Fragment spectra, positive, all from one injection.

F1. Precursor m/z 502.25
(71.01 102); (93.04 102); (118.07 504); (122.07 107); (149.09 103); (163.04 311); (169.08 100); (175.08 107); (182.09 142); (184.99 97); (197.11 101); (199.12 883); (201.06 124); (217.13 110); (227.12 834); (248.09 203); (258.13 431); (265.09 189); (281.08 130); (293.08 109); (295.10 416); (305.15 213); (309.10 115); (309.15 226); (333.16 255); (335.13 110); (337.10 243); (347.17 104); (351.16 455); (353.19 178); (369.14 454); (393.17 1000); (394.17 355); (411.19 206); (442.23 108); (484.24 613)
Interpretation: Ion formula probably C28H32N5O4+. Elutes at 237 s.
Ranked candidates for C28H31N5O4 [M+H]+: 29% Scequinadoline C, CC(C)C1NC2N(C1=O)c1ccccc1C2(O)CC1C(=O)NC(C(C)C)c2nc3ccccc3c(=O)n21; 71% something else

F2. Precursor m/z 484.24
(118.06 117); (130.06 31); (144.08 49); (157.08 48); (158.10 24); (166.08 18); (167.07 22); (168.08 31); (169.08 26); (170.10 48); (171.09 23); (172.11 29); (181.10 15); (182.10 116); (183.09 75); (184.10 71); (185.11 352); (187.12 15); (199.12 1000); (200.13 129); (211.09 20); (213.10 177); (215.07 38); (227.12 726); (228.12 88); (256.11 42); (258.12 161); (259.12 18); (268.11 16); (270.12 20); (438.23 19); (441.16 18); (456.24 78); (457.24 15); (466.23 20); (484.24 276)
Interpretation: Ion formula probably C28H30N5O3+. Class: Diazanaphthalenes. Elutes at 193 s.
Ranked candidates for C28H31N5O4 [M+H-H2O]+: 19% Scequinadoline C, CC(C)C1NC2N(C1=O)c1ccccc1C2(O)CC1C(=O)NC(C(C)C)c2nc3ccccc3c(=O)n21; 81% something else

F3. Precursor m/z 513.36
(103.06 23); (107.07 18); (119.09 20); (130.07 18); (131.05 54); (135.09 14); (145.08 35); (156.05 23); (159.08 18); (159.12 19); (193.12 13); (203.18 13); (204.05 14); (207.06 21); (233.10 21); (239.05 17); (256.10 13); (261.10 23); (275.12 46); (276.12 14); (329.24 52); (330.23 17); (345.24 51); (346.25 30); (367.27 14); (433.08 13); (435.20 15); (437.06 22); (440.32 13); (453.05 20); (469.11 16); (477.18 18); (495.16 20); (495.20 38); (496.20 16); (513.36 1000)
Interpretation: Ion formula probably C32H49O5+. This scan alone may not settle the call. Elutes at 201 s.

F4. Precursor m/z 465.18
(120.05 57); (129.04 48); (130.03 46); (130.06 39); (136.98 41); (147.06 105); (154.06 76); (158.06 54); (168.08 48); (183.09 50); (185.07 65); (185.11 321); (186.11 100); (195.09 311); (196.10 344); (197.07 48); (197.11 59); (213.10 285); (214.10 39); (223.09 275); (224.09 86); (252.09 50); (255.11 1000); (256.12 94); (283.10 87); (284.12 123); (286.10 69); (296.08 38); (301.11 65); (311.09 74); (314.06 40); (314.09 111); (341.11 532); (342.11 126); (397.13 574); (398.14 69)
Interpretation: Tentatively COC(=O)C(CC1(O)c2ccccc2N2C(=O)C(C)(C)N(O)C21)n1cnc2ccccc2c1=O (C24H24N4O6, [M+H]+). Class: Carboxylic acids and derivatives. Elutes at 193 s.
Ranked candidates for C24H24N4O6 [M+H]+: 63% COC(=O)C(CC1(O)c2ccccc2N2C(=O)C(C)(C)N(O)C21)n1cnc2ccccc2c1=O; 37% something else

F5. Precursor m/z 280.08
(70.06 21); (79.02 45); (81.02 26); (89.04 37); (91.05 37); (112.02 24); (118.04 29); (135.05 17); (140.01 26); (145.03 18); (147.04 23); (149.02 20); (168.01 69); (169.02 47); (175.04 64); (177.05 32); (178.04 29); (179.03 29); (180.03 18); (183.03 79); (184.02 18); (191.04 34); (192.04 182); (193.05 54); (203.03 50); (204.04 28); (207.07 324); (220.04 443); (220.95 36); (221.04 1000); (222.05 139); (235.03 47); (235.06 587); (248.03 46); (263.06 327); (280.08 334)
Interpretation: Ion formula probably C13H14NO6+. Elutes at 134 s.

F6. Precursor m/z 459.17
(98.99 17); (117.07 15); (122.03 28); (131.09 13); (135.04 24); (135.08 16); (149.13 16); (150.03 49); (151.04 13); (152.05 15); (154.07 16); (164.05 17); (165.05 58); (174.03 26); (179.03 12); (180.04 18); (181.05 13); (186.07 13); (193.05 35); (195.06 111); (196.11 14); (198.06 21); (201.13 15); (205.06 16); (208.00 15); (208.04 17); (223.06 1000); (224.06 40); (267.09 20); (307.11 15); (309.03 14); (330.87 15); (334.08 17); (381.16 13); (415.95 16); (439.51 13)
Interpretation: [M+H]+ of C24H26O9; probably COC(=O)c1cc(OC)cc(OC)c1C(=O)c1c(OC)cc2c(c1O)C1CCCC(C)(O2)O1 or a near isomer. Elutes at 237 s.
Ranked candidates for C24H26O9 [M+H]+: 45% COC(=O)c1cc(OC)cc(OC)c1C(=O)c1c(OC)cc2c(c1O)C1CCCC(C)(O2)O1; 55% something else

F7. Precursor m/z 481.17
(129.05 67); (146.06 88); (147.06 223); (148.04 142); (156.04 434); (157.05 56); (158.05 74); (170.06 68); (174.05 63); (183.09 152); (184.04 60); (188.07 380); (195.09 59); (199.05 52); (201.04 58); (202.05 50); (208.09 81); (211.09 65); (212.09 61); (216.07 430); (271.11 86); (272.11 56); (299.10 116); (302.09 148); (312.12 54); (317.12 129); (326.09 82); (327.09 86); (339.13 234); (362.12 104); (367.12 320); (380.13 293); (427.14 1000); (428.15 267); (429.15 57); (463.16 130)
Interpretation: Likely metal adduct ion. Elutes at 174 s.

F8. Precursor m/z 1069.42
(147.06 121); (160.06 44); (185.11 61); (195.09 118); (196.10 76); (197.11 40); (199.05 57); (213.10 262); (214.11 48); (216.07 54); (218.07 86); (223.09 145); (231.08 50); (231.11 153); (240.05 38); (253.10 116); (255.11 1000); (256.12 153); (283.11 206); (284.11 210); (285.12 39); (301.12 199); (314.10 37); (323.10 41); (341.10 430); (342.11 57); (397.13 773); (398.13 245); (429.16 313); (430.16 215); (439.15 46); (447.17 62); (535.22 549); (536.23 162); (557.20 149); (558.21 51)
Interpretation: Tentatively COC(=O)C(CC1(OC(=O)C(C)C)c2ccccc2N2C(=O)C(C)(C)N(O)C21)n1cnc2ccccc2c1=O (C28H30N4O7, [2M+H]+). This ion alone may not settle the call. Elutes at 213 s.

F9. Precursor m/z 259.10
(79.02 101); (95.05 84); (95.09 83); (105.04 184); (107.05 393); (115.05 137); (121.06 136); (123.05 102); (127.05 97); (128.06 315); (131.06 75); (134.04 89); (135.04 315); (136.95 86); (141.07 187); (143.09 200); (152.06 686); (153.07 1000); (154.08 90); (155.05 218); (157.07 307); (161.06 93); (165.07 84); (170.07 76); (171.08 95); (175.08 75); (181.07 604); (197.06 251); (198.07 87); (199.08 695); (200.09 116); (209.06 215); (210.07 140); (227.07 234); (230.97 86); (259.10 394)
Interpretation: [M+H]+ of C15H14O4; probably Isorhapontigenin, COc1cc(C=Cc2cc(O)cc(O)c2)ccc1O or a near isomer. Class: Stilbenes. Elutes at 146 s.
Ranked candidates for C15H14O4 [M+H]+: 18% Rhapontigenin, COc1ccc(C=Cc2cc(O)cc(O)c2)cc1O; 11% Isorhapontigenin, COc1cc(C=Cc2cc(O)cc(O)c2)ccc1O; 71% something else

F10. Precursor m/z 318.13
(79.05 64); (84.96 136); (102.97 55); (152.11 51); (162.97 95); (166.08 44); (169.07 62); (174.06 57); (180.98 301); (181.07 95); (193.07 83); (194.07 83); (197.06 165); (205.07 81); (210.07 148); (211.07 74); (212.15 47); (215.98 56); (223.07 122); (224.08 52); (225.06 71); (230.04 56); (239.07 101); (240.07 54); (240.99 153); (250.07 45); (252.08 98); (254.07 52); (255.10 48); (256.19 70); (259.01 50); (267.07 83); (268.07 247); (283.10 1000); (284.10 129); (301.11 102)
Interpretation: Ion formula probably C17H20NO5+. Elutes at 205 s.

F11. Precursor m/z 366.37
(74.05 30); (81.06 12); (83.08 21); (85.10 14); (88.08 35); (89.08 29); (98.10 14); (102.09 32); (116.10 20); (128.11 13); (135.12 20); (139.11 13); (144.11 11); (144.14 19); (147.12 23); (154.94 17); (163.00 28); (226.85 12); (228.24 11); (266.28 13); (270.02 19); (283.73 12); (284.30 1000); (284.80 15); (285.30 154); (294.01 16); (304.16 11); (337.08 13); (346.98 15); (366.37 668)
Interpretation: [M+H]+ of C24H47NO; probably N-cyclohexyloctadecanamide, CCCCCCCCCCCCCCCCCC(=O)NC1CCCCC1 or a near isomer. Elutes at 335 s.
Ranked candidates for C24H47NO [M+H]+: 76% N-cyclohexyloctadecanamide, CCCCCCCCCCCCCCCCCC(=O)NC1CCCCC1; 24% something else

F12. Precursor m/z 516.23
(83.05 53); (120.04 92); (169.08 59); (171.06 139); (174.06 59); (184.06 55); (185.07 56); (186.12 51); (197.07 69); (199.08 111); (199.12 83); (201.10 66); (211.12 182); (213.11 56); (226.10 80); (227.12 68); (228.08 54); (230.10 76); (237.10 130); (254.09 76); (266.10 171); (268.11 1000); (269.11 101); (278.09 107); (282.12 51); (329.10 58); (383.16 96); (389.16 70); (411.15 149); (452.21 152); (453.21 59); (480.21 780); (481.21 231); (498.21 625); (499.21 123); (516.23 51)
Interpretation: Ion formula probably C28H30N5O5+. Elutes at 189 s.

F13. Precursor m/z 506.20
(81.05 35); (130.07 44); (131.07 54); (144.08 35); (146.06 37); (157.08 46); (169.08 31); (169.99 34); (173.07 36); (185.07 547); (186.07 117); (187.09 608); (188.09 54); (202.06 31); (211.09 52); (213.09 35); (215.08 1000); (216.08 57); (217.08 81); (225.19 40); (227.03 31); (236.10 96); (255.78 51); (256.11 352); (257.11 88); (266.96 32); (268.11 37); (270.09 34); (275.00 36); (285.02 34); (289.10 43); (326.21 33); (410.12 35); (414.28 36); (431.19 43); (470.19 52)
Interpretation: Ion formula probably C26H28N5O6+. Elutes at 167 s.

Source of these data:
Instrument: Maxis II HD Bruker q-TOF
This injection: run type: standard
Dataset: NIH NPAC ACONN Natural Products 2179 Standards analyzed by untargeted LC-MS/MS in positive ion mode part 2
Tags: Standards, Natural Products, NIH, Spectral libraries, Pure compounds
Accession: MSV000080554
